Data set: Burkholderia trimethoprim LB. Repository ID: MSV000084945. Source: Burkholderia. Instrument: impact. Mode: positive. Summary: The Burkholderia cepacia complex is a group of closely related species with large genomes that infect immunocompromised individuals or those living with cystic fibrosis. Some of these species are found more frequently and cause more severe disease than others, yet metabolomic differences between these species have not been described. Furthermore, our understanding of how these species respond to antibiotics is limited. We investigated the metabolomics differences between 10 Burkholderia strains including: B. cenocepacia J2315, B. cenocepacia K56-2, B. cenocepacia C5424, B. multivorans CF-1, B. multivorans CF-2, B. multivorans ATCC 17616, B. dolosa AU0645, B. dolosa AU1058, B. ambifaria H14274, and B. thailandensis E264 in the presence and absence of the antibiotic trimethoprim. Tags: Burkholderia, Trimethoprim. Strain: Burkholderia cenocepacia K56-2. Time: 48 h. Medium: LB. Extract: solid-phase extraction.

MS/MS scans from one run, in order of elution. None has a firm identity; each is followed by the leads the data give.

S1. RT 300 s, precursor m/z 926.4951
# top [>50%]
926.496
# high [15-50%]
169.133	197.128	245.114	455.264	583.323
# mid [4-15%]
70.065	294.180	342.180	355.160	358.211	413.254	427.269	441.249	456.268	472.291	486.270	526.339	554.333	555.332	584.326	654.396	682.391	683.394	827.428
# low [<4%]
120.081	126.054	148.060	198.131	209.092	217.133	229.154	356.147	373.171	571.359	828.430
Tentative composition C45H68N9O12+. Estimated probability 0.70.
Assigned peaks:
  70.065 C4H8N+
  120.081 C8H10N+
  126.054 C6H8NO2+
  148.060 C5H10NO4+
  169.133 C9H17N2O+
  197.128 C10H17N2O2+
  209.092 C10H13N2O3+
  217.133 C13H17N2O+
  229.154 C11H21N2O3+
  294.180 C15H24N3O3+
  827.428 C40H59N8O11+
  926.496 C45H68N9O12+ (precursor)
Candidates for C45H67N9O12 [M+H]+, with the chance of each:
  CCC(C)C(NC(=O)C(Cc1ccccc1)NC(=O)C1CCCN1C(=O)C1CCCN1C(=O)C(N)C(C)C)C(=O)NC(CCC(N)=O)C(=O)N1CCCC1C(=O)NC(CCC(=O)O)C(=O)O, p=0.11
  CC(C)CC(NC(=O)C(Cc1ccccc1)NC(=O)C1CCCN1C(=O)C1CCCN1C(=O)C(N)C(C)C)C(=O)NC(CCC(N)=O)C(=O)N1CCCC1C(=O)NC(CCC(=O)O)C(=O)O (in silico), p=0.03
  none of these, p=0.86

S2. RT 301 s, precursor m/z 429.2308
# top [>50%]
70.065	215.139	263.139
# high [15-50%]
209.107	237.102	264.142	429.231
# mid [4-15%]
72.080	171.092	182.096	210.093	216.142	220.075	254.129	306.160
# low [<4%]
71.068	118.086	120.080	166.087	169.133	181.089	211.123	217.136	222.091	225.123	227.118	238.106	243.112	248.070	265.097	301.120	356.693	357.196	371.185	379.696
Low-mass fragments fit 72.080 C4H10N+, 70.065 C4H8N+. Commonly read as 70.065 (proline immonium), though other structures fit. No formula scored well. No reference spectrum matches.

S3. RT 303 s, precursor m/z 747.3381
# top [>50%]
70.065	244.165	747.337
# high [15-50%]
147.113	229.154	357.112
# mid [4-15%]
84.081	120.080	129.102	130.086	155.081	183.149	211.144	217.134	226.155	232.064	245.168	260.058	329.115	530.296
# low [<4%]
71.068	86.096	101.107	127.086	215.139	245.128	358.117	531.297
Low-mass fragments fit 147.113 C6H15N2O2+, 120.080 C8H10N+, 84.081 C5H10N+, 70.065 C4H8N+. Commonly read as 70.065 (proline immonium), though other structures fit. No formula scored well. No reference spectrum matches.

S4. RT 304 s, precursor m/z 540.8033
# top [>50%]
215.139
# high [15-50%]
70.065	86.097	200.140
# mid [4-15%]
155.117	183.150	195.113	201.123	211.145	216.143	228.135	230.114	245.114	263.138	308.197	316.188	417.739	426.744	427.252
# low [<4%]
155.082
Low-mass fragments fit 86.097 C5H12N+, 70.065 C4H8N+. Commonly read as 86.097 (leucine or isoleucine immonium), 70.065 (proline immonium), though other structures fit. No formula scored well. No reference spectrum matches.

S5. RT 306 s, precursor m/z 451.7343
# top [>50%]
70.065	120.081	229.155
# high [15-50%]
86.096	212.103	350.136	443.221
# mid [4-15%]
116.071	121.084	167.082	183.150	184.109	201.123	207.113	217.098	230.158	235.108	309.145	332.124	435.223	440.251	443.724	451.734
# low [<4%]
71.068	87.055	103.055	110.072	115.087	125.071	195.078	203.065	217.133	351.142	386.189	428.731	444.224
Low-mass fragments fit 120.081 C8H10N+, 116.071 C5H10NO2+, 86.096 C5H12N+, 70.065 C4H8N+. Commonly read as 120.081 (phenylalanine immonium), 86.096 (leucine or isoleucine immonium), 70.065 (proline immonium), though other structures fit. No formula scored well. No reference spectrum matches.

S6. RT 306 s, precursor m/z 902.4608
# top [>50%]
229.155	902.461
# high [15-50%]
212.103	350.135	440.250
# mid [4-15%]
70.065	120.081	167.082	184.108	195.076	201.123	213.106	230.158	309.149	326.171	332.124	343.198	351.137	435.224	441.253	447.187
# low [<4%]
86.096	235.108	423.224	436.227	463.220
[M+H]+ of C42H63N9O13; a weak lead is CCC(C)C(NC(=O)C1CCCN1C(=O)C(CC(N)=O)NC(=O)C1CCCN1C(=O)C(NC(=O)C(CC(=O)O)NC(=O)C(CO)NC(=O)C(N)Cc1ccccc1)C(C)CC)C(=O)O or something close to it. Likely class: Peptidomimetics. Estimated probability 0.50.
Assigned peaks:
  70.065 C4H8N+
  120.081 C8H10N+
  167.082 C8H11N2O2+
  184.108 C8H14N3O2+
  195.076 C9H11N2O3+
  201.123 C9H17N2O3+
  212.103 C9H14N3O3+
  229.155 C11H21N2O3+
  309.149 C20H21O3+
  902.461 C42H64N9O13+ (precursor)
Candidates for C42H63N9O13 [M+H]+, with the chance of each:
  CCC(C)C(NC(=O)C1CCCN1C(=O)C(CC(N)=O)NC(=O)C1CCCN1C(=O)C(NC(=O)C(CC(=O)O)NC(=O)C(CO)NC(=O)C(N)Cc1ccccc1)C(C)CC)C(=O)O, p=0.15
  none of these, p=0.85

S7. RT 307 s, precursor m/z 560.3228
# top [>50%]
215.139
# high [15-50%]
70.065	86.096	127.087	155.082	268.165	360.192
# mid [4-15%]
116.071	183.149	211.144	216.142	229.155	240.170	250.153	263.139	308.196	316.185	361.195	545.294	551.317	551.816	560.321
Low-mass fragments fit 127.087 C6H11N2O+, 116.071 C5H10NO2+, 86.096 C5H12N+, 70.065 C4H8N+. Commonly read as 86.096 (leucine or isoleucine immonium), 70.065 (proline immonium), though other structures fit. No formula scored well. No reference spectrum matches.

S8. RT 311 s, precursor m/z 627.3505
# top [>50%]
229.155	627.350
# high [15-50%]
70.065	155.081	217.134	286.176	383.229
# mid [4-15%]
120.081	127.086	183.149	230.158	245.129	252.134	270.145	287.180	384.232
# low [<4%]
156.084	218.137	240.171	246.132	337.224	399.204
[M+H]+ of C32H46N6O7; probably Isoleucine, L-prolyl-phenylalanyl-prolylglycyl-prolyl-, CCC(C)C(NC(=O)C1CCCN1C(=O)CNC(=O)C1CCCN1C(=O)C(Cc1ccccc1)NC(=O)C1CCCN1)C(=O)O or a near isomer. Likely class: Polypeptides. Estimated probability 0.70.
Assigned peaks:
  70.065 C4H8N+
  120.081 C8H10N+
  127.086 C6H11N2O+
  155.081 C7H11N2O2+
  183.149 C10H19N2O+
  217.134 C13H17N2O+
  229.155 C11H21N2O3+
  245.129 C14H17N2O2+
  252.134 C12H18N3O3+
  270.145 C12H20N3O4+
  286.176 C13H24N3O4+
  383.229 C18H31N4O5+
  627.350 C32H47N6O7+ (precursor)
Candidates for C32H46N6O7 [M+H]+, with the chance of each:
  Isoleucine, L-prolyl-phenylalanyl-prolylglycyl-prolyl-, CCC(C)C(NC(=O)C1CCCN1C(=O)CNC(=O)C1CCCN1C(=O)C(Cc1ccccc1)NC(=O)C1CCCN1)C(=O)O, p=0.70
  CC(C)CC(NC(=O)C1CCCN1C(=O)CNC(=O)C1CCCN1C(=O)C(Cc1ccccc1)NC(=O)C1CCCN1)C(=O)O (in silico), p=0.03
  none of these, p=0.27

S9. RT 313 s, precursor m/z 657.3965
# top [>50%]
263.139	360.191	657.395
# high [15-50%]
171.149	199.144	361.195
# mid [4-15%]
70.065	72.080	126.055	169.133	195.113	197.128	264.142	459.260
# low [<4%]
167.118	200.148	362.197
[M+H]+ of C34H52N6O7; probably CC(C)C(N)C(=O)NC(C(=O)NC(C(=O)N1CCCC1C(=O)N1CCCC1C(=O)NC(Cc1ccccc1)C(=O)O)C(C)C)C(C)C or a near isomer. Likely class: Polypeptides. Estimated probability 0.72.
Assigned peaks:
  70.065 C4H8N+
  72.080 C4H10N+
  126.055 C6H8NO2+
  169.133 C9H17N2O+
  171.149 C9H19N2O+
  195.113 C10H15N2O2+
  197.128 C10H17N2O2+
  199.144 C10H19N2O2+
  263.139 C14H19N2O3+
  360.191 C19H26N3O4+
  459.260 C24H35N4O5+
  657.395 C34H53N6O7+ (precursor)
Candidates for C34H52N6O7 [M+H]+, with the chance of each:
  CC(C)C(N)C(=O)NC(C(=O)NC(C(=O)N1CCCC1C(=O)N1CCCC1C(=O)NC(Cc1ccccc1)C(=O)O)C(C)C)C(C)C, p=0.72
  none of these, p=0.28

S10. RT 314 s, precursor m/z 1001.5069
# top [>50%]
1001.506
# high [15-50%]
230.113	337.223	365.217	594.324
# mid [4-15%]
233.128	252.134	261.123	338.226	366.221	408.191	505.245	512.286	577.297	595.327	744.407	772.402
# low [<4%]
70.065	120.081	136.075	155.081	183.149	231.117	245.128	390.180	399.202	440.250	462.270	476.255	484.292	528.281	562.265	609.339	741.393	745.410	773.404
[M+H]+ of C50H68N10O12; a weak lead is CCC(C)C(NC(=O)C1CCCN1C(=O)CNC(=O)C1CCCN1C(=O)C(Cc1ccccc1)NC(=O)C1CCCN1C(=O)C(N)Cc1ccc(O)cc1)C(=O)N1CCCC1C(=O)NC(CC(N)=O)C(=O)O or something close to it. Likely class: Carboxylic acids and derivatives. Estimated probability 0.51.
Assigned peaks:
  70.065 C4H8N+
  120.081 C8H10N+
  136.075 C8H10NO+
  155.081 C7H11N2O2+
  183.149 C10H19N2O+
  233.128 C13H17N2O2+
  245.128 C14H17N2O2+
  252.134 C12H18N3O3+
  261.123 C14H17N2O3+
  1001.506 C50H69N10O12+ (precursor)
Candidates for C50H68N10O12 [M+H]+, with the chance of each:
  CCC(C)C(NC(=O)C1CCCN1C(=O)CNC(=O)C1CCCN1C(=O)C(Cc1ccccc1)NC(=O)C1CCCN1C(=O)C(N)Cc1ccc(O)cc1)C(=O)N1CCCC1C(=O)NC(CC(N)=O)C(=O)O, p=0.38
  none of these, p=0.62

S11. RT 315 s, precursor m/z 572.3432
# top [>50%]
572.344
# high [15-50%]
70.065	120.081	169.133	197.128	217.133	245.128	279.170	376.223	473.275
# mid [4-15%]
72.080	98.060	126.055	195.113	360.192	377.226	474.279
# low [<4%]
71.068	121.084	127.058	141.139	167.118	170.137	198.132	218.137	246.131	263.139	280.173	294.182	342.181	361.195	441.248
[M+H]+ of C30H45N5O6; a weak lead is CC(C)CC(NC(=O)C(Cc1ccccc1)NC(=O)C1CCCN1C(=O)C1CCCN1C(=O)C(N)C(C)C)C(=O)O or something close to it. Likely class: Polypeptides. Estimated probability 0.62.
Assigned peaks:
  70.065 C4H8N+
  72.080 C4H10N+
  98.060 C5H8NO+
  120.081 C8H10N+
  126.055 C6H8NO2+
  167.118 C9H15N2O+
  169.133 C9H17N2O+
  195.113 C10H15N2O2+
  197.128 C10H17N2O2+
  217.133 C13H17N2O+
  245.128 C14H17N2O2+
  263.139 C14H19N2O3+
  279.170 C15H23N2O3+
  294.182 C15H24N3O3+
  342.181 C19H24N3O3+
  360.192 C19H26N3O4+
  376.223 C20H30N3O4+
  441.248 C24H33N4O4+
  473.275 C25H37N4O5+
  572.344 C30H46N5O6+ (precursor)
Candidates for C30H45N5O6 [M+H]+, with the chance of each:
  CC(C)CC(NC(=O)C(Cc1ccccc1)NC(=O)C1CCCN1C(=O)C1CCCN1C(=O)C(N)C(C)C)C(=O)O, p=0.62
  none of these, p=0.38

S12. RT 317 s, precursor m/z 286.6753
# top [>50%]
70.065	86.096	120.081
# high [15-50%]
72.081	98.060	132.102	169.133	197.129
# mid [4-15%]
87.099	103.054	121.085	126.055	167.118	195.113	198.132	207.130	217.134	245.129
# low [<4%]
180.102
Low-mass fragments fit 86.096 C5H12N+, 72.081 C4H10N+, 70.065 C4H8N+. Commonly read as 86.096 (leucine or isoleucine immonium), 70.065 (proline immonium), though other structures fit. No formula scored well. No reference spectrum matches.

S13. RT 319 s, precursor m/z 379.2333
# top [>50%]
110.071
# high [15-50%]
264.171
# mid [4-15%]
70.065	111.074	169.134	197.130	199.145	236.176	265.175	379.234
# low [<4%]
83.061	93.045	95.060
Likely formula C19H30N4O4 ([M+H]+, ion C19H31N4O4+). Likely class: Carboxylic acids and derivatives. Estimated probability 0.83.
Assigned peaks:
  70.065 C4H8N+
  110.071 C5H8N3+
  169.134 C9H17N2O+
  199.145 C10H19N2O2+
  236.176 C13H22N3O+
  264.171 C14H22N3O2+
  379.234 C19H31N4O4+ (precursor)
Candidates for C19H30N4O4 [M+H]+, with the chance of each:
  CCCCCCCC(=O)NC(Cc1cnc[nH]1)C(=O)N1CCCC1C(=O)O (in silico), p=0.19
  none of these, p=0.81

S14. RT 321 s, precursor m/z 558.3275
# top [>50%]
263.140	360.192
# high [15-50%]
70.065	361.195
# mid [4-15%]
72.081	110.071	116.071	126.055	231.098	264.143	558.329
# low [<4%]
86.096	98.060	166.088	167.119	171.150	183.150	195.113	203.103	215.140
[M+H]+ of C29H43N5O6; probably CC(C)C(N)C(=O)NC(C(=O)N1CCCC1C(=O)N1CCCC1C(=O)NC(Cc1ccccc1)C(=O)O)C(C)C or a near isomer. Likely class: Polypeptides. Estimated probability 0.79.
Assigned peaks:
  70.065 C4H8N+
  72.081 C4H10N+
  110.071 C5H8N3+
  116.071 C5H10NO2+
  126.055 C6H8NO2+
  231.098 C9H15N2O5+
  263.140 C14H19N2O3+
  360.192 C19H26N3O4+
  558.329 C29H44N5O6+ (precursor)
Candidates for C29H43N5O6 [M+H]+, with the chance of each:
  CC(C)C(N)C(=O)NC(C(=O)N1CCCC1C(=O)N1CCCC1C(=O)NC(Cc1ccccc1)C(=O)O)C(C)C, p=0.79
  none of these, p=0.21

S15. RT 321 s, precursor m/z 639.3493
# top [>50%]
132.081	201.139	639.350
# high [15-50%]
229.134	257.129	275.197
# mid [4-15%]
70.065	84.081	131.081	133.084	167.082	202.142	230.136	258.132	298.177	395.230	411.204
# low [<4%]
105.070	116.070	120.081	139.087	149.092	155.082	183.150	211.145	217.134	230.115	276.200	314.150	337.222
Likely formula C33H46N6O7 ([M+H]+, ion C33H47N6O7+). Estimated probability 0.71.
Assigned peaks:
  70.065 C4H8N+
  84.081 C5H10N+
  131.081 C5H11N2O2+
  132.081 C9H10N+
  167.082 C8H11N2O2+
  201.139 C13H17N2+
  229.134 C14H17N2O+
  257.129 C15H17N2O2+
  298.177 C14H24N3O4+
  639.350 C33H47N6O7+ (precursor)

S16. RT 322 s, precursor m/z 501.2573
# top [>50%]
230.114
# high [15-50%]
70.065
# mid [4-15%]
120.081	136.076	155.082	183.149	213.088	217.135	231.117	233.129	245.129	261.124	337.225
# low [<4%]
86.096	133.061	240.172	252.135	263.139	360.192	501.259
Low-mass fragments fit 136.076 C8H10NO+, 120.081 C8H10N+, 70.065 C4H8N+. Commonly read as 70.065 (proline immonium), though other structures fit. No formula scored well. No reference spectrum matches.
